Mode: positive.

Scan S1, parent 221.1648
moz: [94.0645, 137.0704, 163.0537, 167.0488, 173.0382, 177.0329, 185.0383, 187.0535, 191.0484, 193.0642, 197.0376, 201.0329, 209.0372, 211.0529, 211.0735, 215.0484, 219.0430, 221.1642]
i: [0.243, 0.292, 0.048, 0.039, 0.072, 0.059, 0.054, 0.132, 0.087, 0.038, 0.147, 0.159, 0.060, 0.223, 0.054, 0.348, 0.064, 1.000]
The ion is C13H21N2O+. This scan alone may not settle the call. Elutes at 472 s.

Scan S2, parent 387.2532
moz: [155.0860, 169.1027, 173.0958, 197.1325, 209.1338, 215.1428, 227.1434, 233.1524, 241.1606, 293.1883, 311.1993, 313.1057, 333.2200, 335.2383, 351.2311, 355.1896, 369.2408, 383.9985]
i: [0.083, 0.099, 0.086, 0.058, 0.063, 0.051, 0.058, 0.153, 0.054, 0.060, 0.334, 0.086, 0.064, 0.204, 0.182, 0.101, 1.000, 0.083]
assignment: [null, null, "C12H13O+", "C15H17+ (loss of C9H18O4)", null, "C15H19O+ (loss of C9H16O3)", null, "C15H21O2+ (loss of C9H14O2)", null, "C21H25O+ (loss of C3H10O3)", "C21H27O2+ (loss of C3H8O2)", null, "C24H29O+ (loss of 3 H2O)", null, "C24H31O2+ (loss of 2 H2O)", null, "C24H33O3+ (loss of H2O)", null]
Likely formula C24H34O4 ([M+H]+, ion C24H35O4+). Elutes at 476 s.
Ranked candidates for C24H34O4 [M+H]+: 12alpha-hydroxy-3-oxochola-4,6-dien-24-oate, CC(CCC(=O)O)C1CCC2C3C=CC4=CC(=O)CCC4(C)C3CC(O)C12C: 0.37; other: 0.63

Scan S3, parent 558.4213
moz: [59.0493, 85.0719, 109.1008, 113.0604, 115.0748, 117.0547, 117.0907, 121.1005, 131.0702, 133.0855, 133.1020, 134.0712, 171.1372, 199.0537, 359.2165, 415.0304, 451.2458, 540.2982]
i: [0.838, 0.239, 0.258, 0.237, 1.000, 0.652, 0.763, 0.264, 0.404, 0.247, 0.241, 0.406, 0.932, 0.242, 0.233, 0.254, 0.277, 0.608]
assignment: ["C3H7O+", null, "C8H13+", null, "C6H11O2+", "C5H9O3+", "C6H13O2+", "C9H13+", "C6H11O3+", null, null, "C9H10O+•", "C10H19O2+", null, null, null, null, null]
Tentatively PPG (9), CC(O)COC(C)COC(C)COC(C)COC(C)COC(C)COC(C)COC(C)COC(C)CO (C27H56O10, [M+NH4]+). This scan alone may not settle the call. Elutes at 476 s.
Ranked candidates for C27H56O10 [M+NH4]+: PPG (9), CC(O)COC(C)COC(C)COC(C)COC(C)COC(C)COC(C)COC(C)COC(C)CO: 0.65; other: 0.35

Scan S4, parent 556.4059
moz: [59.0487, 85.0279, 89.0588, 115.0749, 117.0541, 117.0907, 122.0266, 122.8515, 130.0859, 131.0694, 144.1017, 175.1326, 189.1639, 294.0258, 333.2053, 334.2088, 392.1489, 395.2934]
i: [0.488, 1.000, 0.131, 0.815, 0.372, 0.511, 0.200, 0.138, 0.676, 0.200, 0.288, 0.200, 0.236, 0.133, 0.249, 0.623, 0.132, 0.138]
assignment: ["C3H7O+", "C4H5O2+", "C4H9O2+", "C6H11O2+", "C5H9O3+", "C6H13O2+", null, null, null, "C6H11O3+", null, "C9H19O3+", "C14H21+", null, null, null, null, null]
The ion is C27H58NO10+. This scan alone may not settle the call. Elutes at 482 s.

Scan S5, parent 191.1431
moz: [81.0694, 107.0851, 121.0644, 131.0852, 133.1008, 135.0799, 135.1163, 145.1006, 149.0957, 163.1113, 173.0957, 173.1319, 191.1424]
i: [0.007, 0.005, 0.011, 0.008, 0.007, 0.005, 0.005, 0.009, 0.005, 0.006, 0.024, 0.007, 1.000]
assignment: ["C6H9+ (loss of C7H10O)", "C8H11+ (loss of C5H8O)", "C8H9O+ (loss of C5H10)", "C10H11+ (loss of C3H8O)", null, "C9H11O+ (loss of C4H8)", "C10H15+ (loss of C3H4O)", "C11H13+ (loss of C2H6O)", "C10H13O+ (loss of C3H6)", "C11H15O+ (loss of C2H4)", null, "C13H17+ (loss of H2O)", "C13H19O+ (precursor)"]
The ion is C13H19O+. Elutes at 485 s.

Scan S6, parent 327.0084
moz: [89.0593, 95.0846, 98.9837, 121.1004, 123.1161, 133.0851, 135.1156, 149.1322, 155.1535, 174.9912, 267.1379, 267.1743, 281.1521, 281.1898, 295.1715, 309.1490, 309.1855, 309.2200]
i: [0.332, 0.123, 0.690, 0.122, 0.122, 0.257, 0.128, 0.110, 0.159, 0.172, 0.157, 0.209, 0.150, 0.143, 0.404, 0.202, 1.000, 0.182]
Tentative composition C9H19Cl3O4P+. This scan alone may not settle the call. Elutes at 489 s.

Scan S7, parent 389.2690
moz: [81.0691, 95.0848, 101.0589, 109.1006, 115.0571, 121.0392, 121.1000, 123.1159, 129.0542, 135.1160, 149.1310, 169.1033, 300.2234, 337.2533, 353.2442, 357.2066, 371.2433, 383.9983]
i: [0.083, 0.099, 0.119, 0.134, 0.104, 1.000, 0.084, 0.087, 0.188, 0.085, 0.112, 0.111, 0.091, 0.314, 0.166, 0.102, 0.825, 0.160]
Tentative composition C24H37O4+. Elutes at 491 s.

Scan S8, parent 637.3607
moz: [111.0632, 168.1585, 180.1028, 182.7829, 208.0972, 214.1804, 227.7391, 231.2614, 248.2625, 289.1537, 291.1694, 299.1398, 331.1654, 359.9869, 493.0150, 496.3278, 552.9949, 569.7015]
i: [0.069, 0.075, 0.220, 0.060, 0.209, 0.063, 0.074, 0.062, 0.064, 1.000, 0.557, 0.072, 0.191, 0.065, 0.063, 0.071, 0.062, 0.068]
assignment: [null, null, null, null, null, null, null, null, null, "C16H21N2O3+", "C16H23N2O3+", null, null, null, null, null, null, null]
Tentative composition C35H49N4O7+. This scan alone may not settle the call. Elutes at 492 s.

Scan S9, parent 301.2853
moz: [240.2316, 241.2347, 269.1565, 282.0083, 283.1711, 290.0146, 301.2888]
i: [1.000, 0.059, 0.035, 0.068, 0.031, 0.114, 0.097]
assignment: ["C15H30NO+ (loss of C2H7NO)", null, null, null, null, null, null]
Likely formula C17H36N2O2 ([M+H]+, ion C17H37N2O2+). Elutes at 493 s.
Ranked candidates for C17H36N2O2 [M+H]+: lauramidopropyl dimethylamine oxide, CCCCCCCCCCCC(=O)NCCC[N+](C)(C)[O-]: 0.40; other: 0.60

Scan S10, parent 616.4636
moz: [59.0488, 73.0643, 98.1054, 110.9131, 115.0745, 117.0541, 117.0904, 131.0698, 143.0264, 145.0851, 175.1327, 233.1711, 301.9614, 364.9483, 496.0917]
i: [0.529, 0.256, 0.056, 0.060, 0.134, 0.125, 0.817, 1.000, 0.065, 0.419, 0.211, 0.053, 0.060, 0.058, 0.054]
assignment: ["C3H7O+", "C4H9O+", null, null, "C6H11O2+", "C5H9O3+", "C6H13O2+", "C6H11O3+", null, "C7H13O3+", "C9H19O3+", null, null, null, null]
Tentatively PPG (10), CC(O)COC(C)COC(C)COC(C)COC(C)COC(C)COC(C)COC(C)COC(C)COC(C)CO (C30H62O11, [M+NH4]+). Elutes at 494 s.
Ranked candidates for C30H62O11 [M+NH4]+: PPG (10), CC(O)COC(C)COC(C)COC(C)COC(C)COC(C)COC(C)COC(C)COC(C)COC(C)CO: 0.53; other: 0.47

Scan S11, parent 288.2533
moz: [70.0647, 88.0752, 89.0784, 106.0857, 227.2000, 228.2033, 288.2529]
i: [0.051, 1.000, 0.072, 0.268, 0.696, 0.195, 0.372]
assignment: ["C4H8N+", "C4H10NO+", null, "C4H12NO2+ (loss of C12H22O)", "C14H27O2+ (loss of C2H7NO)", null, "C16H34NO3+ (precursor)"]
Tentatively Lauryl diethanolamide, CCCCCCCCCCCC(=O)N(CCO)CCO or a related isomer (C16H33NO3, [M+H]+). Likely class: Fatty Acyls. Elutes at 501 s.
Ranked candidates for C16H33NO3 [M+H]+: Lauryl diethanolamide, CCCCCCCCCCCC(=O)N(CCO)CCO: 0.61; 2-(2-hydroxyethylamino)ethyl dodecanoate, CCCCCCCCCCCC(=O)OCCNCCO: 0.06; other: 0.33

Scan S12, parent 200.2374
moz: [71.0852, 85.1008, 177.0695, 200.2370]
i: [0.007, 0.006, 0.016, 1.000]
The ion is C13H30N+. Elutes at 502 s.

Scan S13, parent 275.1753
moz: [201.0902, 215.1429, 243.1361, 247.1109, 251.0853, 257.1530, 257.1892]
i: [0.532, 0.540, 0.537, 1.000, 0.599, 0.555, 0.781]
The ion is C16H23N2O2+. This scan alone may not settle the call. Elutes at 512 s.

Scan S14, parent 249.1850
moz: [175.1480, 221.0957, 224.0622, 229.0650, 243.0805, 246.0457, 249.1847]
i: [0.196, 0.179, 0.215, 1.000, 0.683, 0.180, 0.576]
The ion is C16H25O2+. This scan alone may not settle the call. Elutes at 513 s.

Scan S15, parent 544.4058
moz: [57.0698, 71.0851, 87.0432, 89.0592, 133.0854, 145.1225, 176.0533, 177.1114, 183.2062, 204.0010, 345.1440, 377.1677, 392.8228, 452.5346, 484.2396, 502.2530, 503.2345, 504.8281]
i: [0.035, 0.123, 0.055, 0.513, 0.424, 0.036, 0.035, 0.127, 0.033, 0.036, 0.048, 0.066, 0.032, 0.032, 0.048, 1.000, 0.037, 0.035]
assignment: [null, "C5H11+", "C4H7O2+", "C4H9O2+", null, null, null, "C8H17O4+", null, null, null, null, null, null, null, null, null, null]
Likely formula C26H54O10 ([M+NH4]+, ion C26H58NO10+). This scan alone may not settle the call. Elutes at 517 s.
Ranked candidates for C26H54O10 [M+NH4]+: CCCCCCCCOCCOCCOCCOCCOCCOCCOCCOCCOCCO: 0.28; other: 0.72

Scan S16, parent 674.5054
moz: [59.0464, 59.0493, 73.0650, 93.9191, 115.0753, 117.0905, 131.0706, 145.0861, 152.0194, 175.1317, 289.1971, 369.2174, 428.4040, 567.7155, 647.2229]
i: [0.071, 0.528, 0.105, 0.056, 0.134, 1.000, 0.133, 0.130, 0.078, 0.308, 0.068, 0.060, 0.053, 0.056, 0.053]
assignment: [null, "C3H7O+", "C4H9O+", null, "C6H11O2+", "C6H13O2+", "C6H11O3+", "C7H13O3+", null, "C9H19O3+", null, null, null, null, null]
[M+NH4]+ of C33H68O12, probably PPG (11), CC(O)COC(C)COC(C)COC(C)COC(C)COC(C)COC(C)COC(C)COC(C)COC(C)COC(C)CO. Likely class: Organooxygen compounds. Elutes at 520 s.
Ranked candidates for C33H68O12 [M+NH4]+: PPG (11), CC(O)COC(C)COC(C)COC(C)COC(C)COC(C)COC(C)COC(C)COC(C)COC(C)COC(C)CO: 0.84; other: 0.16

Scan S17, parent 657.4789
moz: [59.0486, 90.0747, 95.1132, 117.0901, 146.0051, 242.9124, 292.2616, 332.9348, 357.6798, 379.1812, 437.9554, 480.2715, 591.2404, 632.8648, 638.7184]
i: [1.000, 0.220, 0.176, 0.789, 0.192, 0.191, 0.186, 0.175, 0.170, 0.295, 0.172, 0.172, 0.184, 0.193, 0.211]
Tentative composition C33H69O12+. This scan alone may not settle the call. Elutes at 521 s.

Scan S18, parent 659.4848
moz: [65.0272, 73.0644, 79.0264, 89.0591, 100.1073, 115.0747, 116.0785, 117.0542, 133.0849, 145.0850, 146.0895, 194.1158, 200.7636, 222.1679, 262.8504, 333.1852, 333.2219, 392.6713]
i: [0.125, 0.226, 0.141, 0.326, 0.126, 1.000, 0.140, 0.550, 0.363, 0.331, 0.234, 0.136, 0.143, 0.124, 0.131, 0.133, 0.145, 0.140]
Fragments with one fitting formula: 145.0850 C7H13O3+, 117.0542 C5H9O3+, 115.0747 C6H11O2+, 89.0591 C4H9O2+, 73.0644 C4H9O+. Possible markers: 89.0591 (polyethylene glycol unit). Elutes at 523 s.

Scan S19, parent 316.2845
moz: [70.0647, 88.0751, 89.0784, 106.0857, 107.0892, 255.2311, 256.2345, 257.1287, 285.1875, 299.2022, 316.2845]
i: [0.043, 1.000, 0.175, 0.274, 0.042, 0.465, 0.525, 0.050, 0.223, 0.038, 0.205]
assignment: ["C4H8N+", "C4H10NO+", null, "C4H12NO2+", null, "C16H31O2+ (loss of C2H7NO)", null, null, null, null, "C18H38NO3+ (precursor)"]
Likely formula C18H37NO3 ([M+H]+, ion C18H38NO3+). Elutes at 531 s.
Ranked candidates for C18H37NO3 [M+H]+: N,N-bis(2-hydroxyethyl)tetradecanamide, CCCCCCCCCCCCCC(=O)N(CCO)CCO: 0.30; other: 0.70

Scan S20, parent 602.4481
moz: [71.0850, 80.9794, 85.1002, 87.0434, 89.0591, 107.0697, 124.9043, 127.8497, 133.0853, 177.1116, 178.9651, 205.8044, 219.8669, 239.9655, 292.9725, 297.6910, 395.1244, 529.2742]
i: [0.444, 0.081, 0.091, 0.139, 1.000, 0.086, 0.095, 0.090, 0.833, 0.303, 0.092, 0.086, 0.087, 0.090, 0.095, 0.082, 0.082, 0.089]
assignment: ["C5H11+", null, "C6H13+", "C4H7O2+", "C4H9O2+", "C4H11O3+", null, null, null, "C8H17O4+", null, null, null, null, null, null, null, null]
Tentatively CCCCCCCCCOCCOCCOCCOCCOCCOCCOCCOCCOCCOCCO (C29H60O11, [M+NH4]+). Elutes at 541 s.
Ranked candidates for C29H60O11 [M+NH4]+: CCCCCCCCCOCCOCCOCCOCCOCCOCCOCCOCCOCCOCCO: 0.54; other: 0.46

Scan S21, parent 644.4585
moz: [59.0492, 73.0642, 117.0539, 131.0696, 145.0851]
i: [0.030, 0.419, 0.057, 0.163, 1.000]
assignment: [null, "C4H9O+", "C5H9O3+", "C6H11O3+", "C7H13O3+"]
Likely formula C31H62O12 ([M+NH4]+, ion C31H66NO12+). Elutes at 548 s.

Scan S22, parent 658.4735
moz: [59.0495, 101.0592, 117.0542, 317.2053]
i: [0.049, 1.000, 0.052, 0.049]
assignment: ["C3H7O+", "C5H9O2+", "C5H9O3+", null]
Likely formula C32H64O12 ([M+NH4]+, ion C32H68NO12+). Elutes at 553 s.
Ranked candidates for C32H64O12 [M+NH4]+: CC(=O)OC(C)COC(C)COC(C)COC(C)COC(C)COC(C)COC(C)COC(C)COC(C)COC(C)CO (in silico): 0.06; CC(=O)OCC(C)OCC(C)OCC(C)OCC(C)OCC(C)OCC(C)OCC(C)OCC(C)OCC(C)OCC(C)O (in silico): 0.04; CCC(=O)OCCOCC(C)OCC(C)OCC(C)OCC(C)OCC(C)OCC(C)OCC(C)OCC(C)OCC(C)O (in silico): 0.03; other: 0.87

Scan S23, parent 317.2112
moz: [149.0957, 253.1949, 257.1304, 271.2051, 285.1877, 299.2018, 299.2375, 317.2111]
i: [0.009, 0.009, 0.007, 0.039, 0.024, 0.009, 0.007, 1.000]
assignment: ["C10H13O+ (loss of C10H16O2)", "C19H25+ (loss of CH2O2 + H2O)", null, "C19H27O+ (loss of CH2O2)", null, null, null, "C20H29O3+ (precursor)"]
Likely formula C20H28O3 ([M+H]+, ion C20H29O3+). Elutes at 554 s.
Ranked candidates for C20H30O4 [M+H-H2O]+: CC(C)C1(O)C=C2C(=O)CC3C(C)(C(=O)O)CCCC3(C)C2CC1: 0.12; other: 0.88

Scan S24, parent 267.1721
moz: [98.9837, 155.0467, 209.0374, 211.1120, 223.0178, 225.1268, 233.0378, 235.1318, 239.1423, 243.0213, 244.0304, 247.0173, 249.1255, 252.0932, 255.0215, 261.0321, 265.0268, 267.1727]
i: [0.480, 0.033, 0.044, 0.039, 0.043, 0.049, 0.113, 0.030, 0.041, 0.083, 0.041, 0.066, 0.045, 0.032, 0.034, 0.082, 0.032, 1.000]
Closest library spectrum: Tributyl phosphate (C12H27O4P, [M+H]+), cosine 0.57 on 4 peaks; too weak to name it. Elutes at 557 s.

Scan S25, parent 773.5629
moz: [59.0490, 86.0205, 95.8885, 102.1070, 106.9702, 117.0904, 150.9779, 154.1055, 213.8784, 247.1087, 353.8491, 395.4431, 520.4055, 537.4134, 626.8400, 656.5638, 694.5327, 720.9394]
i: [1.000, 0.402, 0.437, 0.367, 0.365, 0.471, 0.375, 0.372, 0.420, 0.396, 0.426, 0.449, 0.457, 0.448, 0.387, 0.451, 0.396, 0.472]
The ion is C39H81O14+. This scan alone may not settle the call. Elutes at 557 s.

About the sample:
Source given for the study: environmental samples
Mass spectrometer: LTQ Orbitrap Elite
Material: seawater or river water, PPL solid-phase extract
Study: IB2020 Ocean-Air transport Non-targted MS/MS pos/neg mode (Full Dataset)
